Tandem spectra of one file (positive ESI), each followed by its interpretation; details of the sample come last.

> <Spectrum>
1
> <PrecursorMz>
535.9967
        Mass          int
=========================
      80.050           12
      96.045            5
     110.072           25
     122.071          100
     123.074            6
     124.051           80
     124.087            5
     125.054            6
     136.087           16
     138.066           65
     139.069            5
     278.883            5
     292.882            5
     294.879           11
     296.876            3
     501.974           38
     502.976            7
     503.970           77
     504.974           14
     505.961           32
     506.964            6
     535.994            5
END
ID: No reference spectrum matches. No formula scored well. Neutral losses: CH4O to 503.970. Small ions: 80.050 C5H6N+. It comes off at 6.8 min.

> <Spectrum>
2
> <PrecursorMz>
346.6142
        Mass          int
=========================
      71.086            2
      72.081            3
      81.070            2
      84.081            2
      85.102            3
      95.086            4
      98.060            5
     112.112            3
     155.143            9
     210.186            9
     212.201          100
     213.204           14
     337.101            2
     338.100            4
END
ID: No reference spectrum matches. No formula scored well. Small ions: 98.060 C5H8NO+. It comes off at 6.8 min.

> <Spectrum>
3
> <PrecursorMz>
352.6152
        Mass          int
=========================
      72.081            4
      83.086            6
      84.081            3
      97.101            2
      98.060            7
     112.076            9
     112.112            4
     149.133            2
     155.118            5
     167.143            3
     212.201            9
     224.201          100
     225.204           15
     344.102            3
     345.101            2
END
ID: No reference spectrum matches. No formula scored well. Small ions: 112.076 C6H10NO+, 98.060 C5H8NO+, 83.086 C6H11+. It comes off at 6.8 min.

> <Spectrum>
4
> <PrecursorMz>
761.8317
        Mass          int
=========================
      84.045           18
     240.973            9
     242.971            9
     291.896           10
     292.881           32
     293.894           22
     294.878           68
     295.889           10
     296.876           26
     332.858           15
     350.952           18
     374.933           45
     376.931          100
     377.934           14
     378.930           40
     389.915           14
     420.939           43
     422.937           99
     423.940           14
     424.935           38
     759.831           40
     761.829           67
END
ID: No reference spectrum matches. No formula scored well. Small ions: 84.045 C4H6NO+. It comes off at 6.9 min.

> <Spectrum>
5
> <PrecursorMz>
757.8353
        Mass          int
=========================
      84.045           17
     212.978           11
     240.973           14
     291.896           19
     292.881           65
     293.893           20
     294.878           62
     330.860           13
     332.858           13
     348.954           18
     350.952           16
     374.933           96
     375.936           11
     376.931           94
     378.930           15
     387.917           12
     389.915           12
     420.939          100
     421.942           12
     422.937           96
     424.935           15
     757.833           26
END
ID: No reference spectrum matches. No formula scored well. Small ions: 84.045 C4H6NO+. It comes off at 6.9 min.

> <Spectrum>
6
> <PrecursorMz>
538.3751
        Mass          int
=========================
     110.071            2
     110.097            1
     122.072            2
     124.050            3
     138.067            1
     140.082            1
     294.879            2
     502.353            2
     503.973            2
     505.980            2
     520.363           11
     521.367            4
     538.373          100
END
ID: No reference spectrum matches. No formula scored well. Neutral losses: H2O to 520.363, 2 H2O to 502.353. Small ions: 140.082 C6H10N3O+, 124.050 C5H6N3O+, 110.097 C7H12N+, 110.071 C5H8N3+. It comes off at 6.9 min.

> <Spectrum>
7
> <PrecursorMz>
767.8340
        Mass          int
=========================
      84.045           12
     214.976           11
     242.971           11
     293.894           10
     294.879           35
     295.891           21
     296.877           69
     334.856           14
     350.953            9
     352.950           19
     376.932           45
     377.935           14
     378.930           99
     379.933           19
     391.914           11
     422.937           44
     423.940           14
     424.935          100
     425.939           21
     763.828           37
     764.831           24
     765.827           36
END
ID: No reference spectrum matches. No formula scored well. Small ions: 84.045 C4H6NO+. It comes off at 6.9 min.

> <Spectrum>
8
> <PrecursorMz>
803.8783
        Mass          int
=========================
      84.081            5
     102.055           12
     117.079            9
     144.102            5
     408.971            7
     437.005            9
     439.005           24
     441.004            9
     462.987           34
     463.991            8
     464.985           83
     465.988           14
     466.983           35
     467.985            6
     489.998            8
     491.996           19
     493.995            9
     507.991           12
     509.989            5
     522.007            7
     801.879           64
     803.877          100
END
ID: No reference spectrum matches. No formula scored well. Small ions: 144.102 C7H14NO2+, 102.055 C4H8NO2+, 84.081 C5H10N+. It comes off at 6.9 min.

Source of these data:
Organism: Iotrochota (sponge)
Setting: Solomon Islands
Material: frozen sponge tissue
Extract: dichloromethane-methanol (1:1)
Method: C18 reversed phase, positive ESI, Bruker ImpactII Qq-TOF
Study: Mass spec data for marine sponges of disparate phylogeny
